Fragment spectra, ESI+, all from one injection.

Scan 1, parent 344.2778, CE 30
57.0705;0.14(C4H9+) 71.0862;0.07(C5H11+) 73.0289;0.72(C3H5O2+) 88.0763;0.04(C4H10NO+) 95.0857;0.04(C7H11+)
101.0599;0.18(C5H9O2+) 116.0705;0.13(C5H10NO2+) 226.2528;0.10(C15H32N+) 270.2793;0.16(C17H36NO+ (loss of C2H2O3)) 272.2589;0.12(C16H34NO2+ (loss of C3H4O2))
298.2738;0.73(C18H36NO2+ (loss of CH2O2)) 299.2774;0.04 326.3042;0.25 344.2789;1.00(C19H38NO4+ precursor)
Call: Ion formula probably C19H38NO4+. Likely class: Carboxylic acids and derivatives. (p = 0.84). Elutes at 13.1 min.

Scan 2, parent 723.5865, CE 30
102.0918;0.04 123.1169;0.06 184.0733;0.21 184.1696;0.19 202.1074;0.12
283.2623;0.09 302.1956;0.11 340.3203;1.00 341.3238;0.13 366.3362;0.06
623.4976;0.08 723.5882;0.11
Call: Ion formula probably C42H79N2O7+. Elutes at 13.1 min.

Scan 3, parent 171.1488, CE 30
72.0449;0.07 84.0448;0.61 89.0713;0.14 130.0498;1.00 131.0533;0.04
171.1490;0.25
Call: Ion formula probably C9H19N2O+. Some main peaks are unassigned, so the spectrum may be mixed. Elutes at 13.1 min.

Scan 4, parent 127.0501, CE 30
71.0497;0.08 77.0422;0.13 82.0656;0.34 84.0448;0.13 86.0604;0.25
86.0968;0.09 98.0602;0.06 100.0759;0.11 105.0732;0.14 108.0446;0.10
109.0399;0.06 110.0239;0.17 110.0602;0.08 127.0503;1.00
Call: Likely formula C5H6N2O2 ([M+H]+, ion C5H7N2O2+). Elutes at 13.1 min.

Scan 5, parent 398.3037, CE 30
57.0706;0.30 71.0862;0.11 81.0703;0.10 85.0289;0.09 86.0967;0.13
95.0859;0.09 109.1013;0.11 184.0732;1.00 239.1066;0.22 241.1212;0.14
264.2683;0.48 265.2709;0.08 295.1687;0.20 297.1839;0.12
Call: Small ions: 109.1013 C8H13+, 95.0859 C7H11+, 86.0967 C5H12N+, 85.0289 C4H5O2+, 81.0703 C6H9+, 71.0862 C5H11+. Elutes at 13.1 min.

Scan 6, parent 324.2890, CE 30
57.0706;0.24(C4H9+) 60.0452;0.20(C2H6NO+) 62.0607;0.19(C2H8NO+) 67.0549;0.24(C5H7+) 81.0703;1.00(C6H9+)
83.0861;0.19(C6H11+) 86.0605;0.43(C4H8NO+) 95.0858;0.60(C7H11+) 107.0859;0.20(C8H11+) 109.1014;0.27(C8H13+)
121.1013;0.23(C9H13+) 123.1169;0.26(C9H15+) 284.2949;0.48 306.2788;0.22(C20H36NO+ (loss of H2O))
Call: A weak lead: SPB 20:3;O2, C20H37NO2, [M+H]+. (p = 0.50). Elutes at 13.1 min.

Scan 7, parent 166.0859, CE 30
120.0809;1.00(C8H10N+ phenylalanine immonium) 121.0843;0.06 125.9642;0.04 142.9668;0.71 143.9654;0.05
166.0859;0.09(C9H12NO2+ precursor)
Call: Likely Phenylalanine, NC(Cc1ccccc1)C(=O)O (C9H11NO2, [M+H]+). A better scan would help confirm this. (p = 0.76) The spectrum may be mixed. Elutes at 13.1 min.
Candidates for C9H11NO2 [M+H]+, with the chance of each: Phenylalanine, NC(Cc1ccccc1)C(=O)O: 76%; not listed: 24%

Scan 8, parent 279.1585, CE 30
57.0706;0.28(C4H9+) 149.0232;1.00(C8H5O3+) 150.0267;0.05
Call: Tentatively Dibutyl phthalate, CCCCOC(=O)c1ccccc1C(=O)OCCCC or a related isomer (C16H22O4, [M+H]+). Likely class: Benzene and substituted derivatives. (p = 0.55). Elutes at 13.1 min.
Candidates for C16H22O4 [M+H]+, with the chance of each: Dibutyl phthalate, CCCCOC(=O)c1ccccc1C(=O)OCCCC: 55%; Diisobutyl phthalate, CC(C)COC(=O)c1ccccc1C(=O)OCC(C)C: 11%; not listed: 34%

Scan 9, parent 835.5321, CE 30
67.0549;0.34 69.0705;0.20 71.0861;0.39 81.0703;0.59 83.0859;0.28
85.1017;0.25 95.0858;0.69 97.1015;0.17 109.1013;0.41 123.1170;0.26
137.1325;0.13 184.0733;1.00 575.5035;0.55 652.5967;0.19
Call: Small ions: 137.1325 C10H17+, 123.1170 C9H15+, 109.1013 C8H13+, 97.1015 C7H13+, 95.0858 C7H11+, 85.1017 C6H13+, 83.0859 C6H11+, 81.0703 C6H9+, 71.0861 C5H11+, 69.0705 C5H9+, 67.0549 C5H7+. Elutes at 13.2 min.

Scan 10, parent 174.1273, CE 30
86.0968;0.62(C5H12N+ (loss of C7H4)) 87.1001;0.06 102.0550;0.05 114.0551;0.07 128.0706;0.10
128.1068;0.11 132.0802;0.08(C9H10N+ (loss of C3H6)) 132.1017;0.18 133.1037;0.06 145.0974;0.07
146.0599;0.05 146.0813;0.06 151.9398;0.08 174.1273;1.00(C12H16N+ precursor)
Call: Ion formula probably C12H16N+. (p = 0.56). Elutes at 13.2 min.
Candidates for C12H15N [M+H]+, with the chance of each: 3-(2-methylpropyl)-1H-indole, CC(C)Cc1c[nH]c2ccccc12: 13%; 3-butyl-1H-indole, CCCCc1c[nH]c2ccccc12: 6%; not listed: 81%

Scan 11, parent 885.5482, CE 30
184.0734;0.28(C9H12O4+•) 316.3205;1.00 547.2335;0.88(C33H31N4O4+) 548.2368;0.21 579.2590;0.15
606.2465;0.21(C35H34N4O6+•) 607.2546;0.60(C35H35N4O6+) 608.2584;0.10 857.5582;0.05(C54H73N4O5+ (loss of CO))
Call: Tentatively Pheophytin-b, C=Cc1c(C)c2cc3nc(c4c5[nH]c(cc6nc(cc1[nH]2)C(C=O)=C6CC)c(C)c5C(=O)C4C(=O)OC)C(CCC(=O)OCC=C(C)CCCC(C)CCCC(C)CCCC(C)C)C3C or a related isomer (C55H72N4O6, [M+H]+). Likely class: Tetrapyrroles and derivatives. (p = 0.50). Elutes at 13.2 min.
Candidates for C55H72N4O6 [M+H]+, with the chance of each: Pheophytin-b, C=Cc1c(C)c2cc3nc(c4c5[nH]c(cc6nc(cc1[nH]2)C(C=O)=C6CC)c(C)c5C(=O)C4C(=O)OC)C(CCC(=O)OCC=C(C)CCCC(C)CCCC(C)CCCC(C)C)C3C: 50%; C=CC1=C(C)C2=NC1=CC1=NC(=CC3=NC4=C(C5=NC(=C2)C(C)C5CCC(=O)OCC=C(C)CCCC(C)CCCC(C)CCCC(C)C)C(O)(C(=O)OC)C(=O)C4=C3C)C(CC)=C1C: 4%; not listed: 46%

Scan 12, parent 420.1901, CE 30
57.0706;0.09(C4H9+) 71.0862;0.09(C5H11+) 81.0705;0.07(C6H9+) 86.0972;0.06(C5H12N+) 95.0859;0.08(C7H11+)
126.0219;0.09 155.0103;0.13 184.0735;0.18(C9H12O4+•) 298.0873;0.07 345.1468;0.34(C21H19N3O2+•)
360.1701;1.00(C22H22N3O2+ (loss of C2H4O2)) 361.1742;0.12 374.1850;0.04 402.1811;0.10(C24H24N3O3+ (loss of H2O))
Call: Likely formula C24H25N3O4 ([M+H]+, ion C24H26N3O4+). A better scan would help confirm this. (p = 0.84). Elutes at 13.2 min.

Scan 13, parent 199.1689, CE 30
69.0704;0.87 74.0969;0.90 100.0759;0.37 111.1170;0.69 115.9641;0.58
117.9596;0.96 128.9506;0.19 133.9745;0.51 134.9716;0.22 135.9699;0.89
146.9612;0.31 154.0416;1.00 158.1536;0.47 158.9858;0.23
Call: Likely formula C12H22O2 ([M+H]+, ion C12H23O2+). Some main peaks are unassigned, so the spectrum may be mixed. The spectrum may be mixed. Elutes at 13.2 min.

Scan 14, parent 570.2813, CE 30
67.0548;0.27(C5H7+) 79.0548;0.23(C6H7+) 88.0396;1.00(C3H6NO2+) 93.0700;0.23(C7H9+) 95.0859;0.25(C7H11+)
98.9845;0.37(H4O4P+) 106.0501;0.53(C3H8NO3+) 119.0856;0.24(C9H11+) 131.0856;0.23(C10H11+) 155.0101;0.28(C3H8O5P+)
173.0205;0.26(C3H10O6P+) 184.0731;0.63(C5H15NO4P+) 385.2725;0.25 465.2340;0.30
Call: A weak lead: LPS 22:6, C28H44NO9P, [M+H]+. (p = 0.58). Elutes at 13.2 min.

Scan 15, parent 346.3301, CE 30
57.0707;0.02(C4H9+) 88.0760;0.02(C4H10NO+) 95.0859;0.02(C7H11+) 179.1430;0.05(C12H19O+) 214.9844;0.02
284.2943;0.37(C18H38NO+ (loss of C2H6O2)) 285.2979;0.05 328.3200;0.02 346.3311;1.00(C20H44NO3+ precursor)
Call: Tentatively 2-[2-(2-hydroxyethoxy)ethyl-tetradecylamino]ethanol, CCCCCCCCCCCCCCN(CCO)CCOCCO or a related isomer (C20H43NO3, [M+H]+). Likely class: Organonitrogen compounds. (p = 0.62). Elutes at 13.2 min.
Candidates for C20H43NO3 [M+H]+, with the chance of each: 2-[2-(2-hydroxyethoxy)ethyl-tetradecylamino]ethanol, CCCCCCCCCCCCCCN(CCO)CCOCCO: 62%; not listed: 38%

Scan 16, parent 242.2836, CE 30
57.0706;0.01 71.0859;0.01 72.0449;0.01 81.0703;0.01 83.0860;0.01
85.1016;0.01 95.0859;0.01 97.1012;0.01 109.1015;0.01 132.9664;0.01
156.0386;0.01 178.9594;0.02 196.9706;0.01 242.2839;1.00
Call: The ion is C16H36N+. Elutes at 13.2 min.

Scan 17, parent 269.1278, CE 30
91.0545;0.26(C7H7+) 92.0578;0.18 106.0655;0.14(C7H8N+) 136.0620;0.16 196.1119;0.17(C14H14N+ (loss of C2H3NO2))
213.1391;0.16(C14H17N2+ (loss of C2O2)) 224.1067;1.00(C15H14NO+ (loss of CH3NO)) 226.1094;0.86 227.1269;0.17 237.0783;0.15(C15H11NO2+•)
241.1331;0.77(C15H17N2O+ (loss of CO)) 251.1173;0.15 254.1045;0.26(C15H14N2O2+•) 269.1282;1.00(C16H17N2O2+ precursor)
Call: Likely formula C16H16N2O2 ([M+H]+, ion C16H17N2O2+). (p = 0.83). Elutes at 13.2 min.

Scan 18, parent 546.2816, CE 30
67.0548;0.17(C5H7+) 81.0703;0.24(C6H9+) 88.0397;1.00(C3H6NO2+) 93.0701;0.17(C7H9+) 95.0858;0.23(C7H11+)
98.9844;0.25(H4O4P+) 104.1072;0.21(C5H14NO+) 106.0501;0.53(C3H8NO3+) 119.0856;0.24(C9H11+) 133.1010;0.19(C10H13+)
173.0206;0.28(C3H10O6P+) 184.0730;0.33(C5H15NO4P+) 203.1793;0.23(C15H23+) 361.2726;0.20
Call: A weak lead: LPS 20:4, C26H44NO9P, [M+H]+. (p = 0.60). Elutes at 13.2 min.

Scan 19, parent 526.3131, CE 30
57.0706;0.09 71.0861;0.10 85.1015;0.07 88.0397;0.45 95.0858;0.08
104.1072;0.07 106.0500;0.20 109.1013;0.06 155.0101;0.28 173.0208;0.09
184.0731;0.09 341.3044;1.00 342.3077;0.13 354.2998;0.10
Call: The ion is C24H49NO9P+. Elutes at 13.2 min.

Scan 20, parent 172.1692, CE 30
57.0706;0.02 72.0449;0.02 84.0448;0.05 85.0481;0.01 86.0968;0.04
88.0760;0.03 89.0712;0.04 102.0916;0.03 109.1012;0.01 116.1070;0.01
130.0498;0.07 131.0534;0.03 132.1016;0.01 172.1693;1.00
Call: Likely formula C10H21NO ([M+H]+, ion C10H22NO+). Elutes at 13.2 min.

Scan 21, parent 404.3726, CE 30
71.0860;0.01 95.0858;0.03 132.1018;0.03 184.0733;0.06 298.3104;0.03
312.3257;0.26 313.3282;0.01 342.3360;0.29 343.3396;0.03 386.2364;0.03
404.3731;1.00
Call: The ion is C23H50NO4+. Elutes at 13.2 min.

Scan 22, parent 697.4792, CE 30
67.0548;0.59(C5H7+) 69.0704;0.28(C5H9+) 81.0703;0.95(C6H9+) 83.0860;0.30(C6H11+) 93.0703;0.29(C7H9+)
95.0858;1.00(C7H11+) 107.0858;0.25(C8H11+) 109.1013;0.59(C8H13+) 121.1013;0.27(C9H13+) 123.1168;0.40(C9H15+)
184.0733;0.25(C9H12O4+•) 263.2363;0.33 337.2738;0.32(C21H37O3+) 599.5029;0.59(C39H67O4+ (loss of H3PO4))
Call: A weak lead: PA 36:4, C39H69O8P, [M+H]+. (p = 0.59). Elutes at 13.2 min.

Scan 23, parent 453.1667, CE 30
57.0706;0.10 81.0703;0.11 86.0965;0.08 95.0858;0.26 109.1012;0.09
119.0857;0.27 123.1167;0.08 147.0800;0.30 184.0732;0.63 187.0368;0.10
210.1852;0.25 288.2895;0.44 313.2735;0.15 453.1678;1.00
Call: Small ions: 123.1167 C9H15+, 119.0857 C9H11+, 109.1012 C8H13+, 95.0858 C7H11+, 86.0965 C5H12N+, 81.0703 C6H9+. Elutes at 13.3 min.

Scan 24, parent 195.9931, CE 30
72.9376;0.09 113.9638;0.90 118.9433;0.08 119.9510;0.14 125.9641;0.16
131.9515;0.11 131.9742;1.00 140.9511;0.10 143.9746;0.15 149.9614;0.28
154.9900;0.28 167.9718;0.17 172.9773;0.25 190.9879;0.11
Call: Reads as inorganic or metal-containing ion. (p = 0.80). Elutes at 13.3 min.

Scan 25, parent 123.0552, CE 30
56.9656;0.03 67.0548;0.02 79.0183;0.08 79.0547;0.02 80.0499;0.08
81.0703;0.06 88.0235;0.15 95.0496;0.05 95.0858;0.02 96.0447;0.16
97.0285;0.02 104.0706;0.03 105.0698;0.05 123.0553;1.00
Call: Tentatively Nicotinamide, NC(=O)c1cccnc1 or a related isomer (C6H6N2O, [M+H]+). Elutes at 13.3 min.

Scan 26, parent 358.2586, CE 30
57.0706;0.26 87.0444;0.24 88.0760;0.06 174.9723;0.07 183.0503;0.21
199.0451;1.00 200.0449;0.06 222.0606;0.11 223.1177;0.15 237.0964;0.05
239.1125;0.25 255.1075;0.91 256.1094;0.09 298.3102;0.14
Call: Small ions: 88.0760 C4H10NO+, 87.0444 C4H7O2+. Elutes at 13.3 min.

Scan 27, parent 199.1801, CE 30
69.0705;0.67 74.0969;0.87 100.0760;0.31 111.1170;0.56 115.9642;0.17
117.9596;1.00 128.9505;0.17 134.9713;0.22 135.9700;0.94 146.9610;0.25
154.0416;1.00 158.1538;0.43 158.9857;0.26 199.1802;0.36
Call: Ion formula probably C11H23N2O+. Some main peaks are unassigned, so the spectrum may be mixed. The spectrum may be mixed. Elutes at 13.3 min.

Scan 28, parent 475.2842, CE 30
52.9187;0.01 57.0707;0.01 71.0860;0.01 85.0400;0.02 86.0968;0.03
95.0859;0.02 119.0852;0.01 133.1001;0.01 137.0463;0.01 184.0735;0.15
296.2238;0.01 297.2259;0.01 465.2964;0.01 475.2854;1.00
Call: Small ions: 137.0463 C5H5N4O+, 119.0852 C9H11+, 95.0859 C7H11+, 86.0968 C5H12N+, 85.0400 C3H5N2O+, 71.0860 C5H11+. Elutes at 13.3 min.

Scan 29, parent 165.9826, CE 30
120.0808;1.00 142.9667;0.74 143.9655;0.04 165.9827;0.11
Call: Reads as chromium adduct ion (CrC4H6N2O2+). (p = 0.56). Elutes at 13.3 min.

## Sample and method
Organism: Mus musculus
Mass spectrometer: Thermo Q Exactive Orbitrap
Sample metadata: treatment: unilateral ischemia-reperfusion (UIR); material: kidney; time: day 21 after surgery; method: positive mode; strain: C57BL/6
Project: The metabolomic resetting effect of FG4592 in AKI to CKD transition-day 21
